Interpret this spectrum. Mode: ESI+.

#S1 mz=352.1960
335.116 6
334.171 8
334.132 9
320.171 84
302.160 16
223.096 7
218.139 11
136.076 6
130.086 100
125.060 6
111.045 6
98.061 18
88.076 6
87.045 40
Best ion formula, uncertain: C15H30NO8+. This spectrum alone may not be enough to confirm it. RT = 162 s.
Annotated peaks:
  m/z 87.045 C4H7O2+
  m/z 88.076 C4H10NO+
  m/z 98.061 C5H8NO+
  m/z 111.045 C6H7O2+
  m/z 125.060 C7H9O2+
  m/z 130.086 C6H12NO2+
  m/z 136.076 C8H10NO+
  m/z 218.139 C10H20NO4+
  m/z 223.096 C12H15O4+
  m/z 302.160 C14H24NO6+ (CH6O2 lost)
  m/z 320.171 C14H26NO7+ (CH4O lost)

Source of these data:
Source given for the study: environmental samples
Mass spectrometer: Q Exactive
Preparation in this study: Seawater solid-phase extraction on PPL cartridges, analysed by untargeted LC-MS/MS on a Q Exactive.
Extract: PPL solid-phase extraction
Material: coastal sea water DOM
Title: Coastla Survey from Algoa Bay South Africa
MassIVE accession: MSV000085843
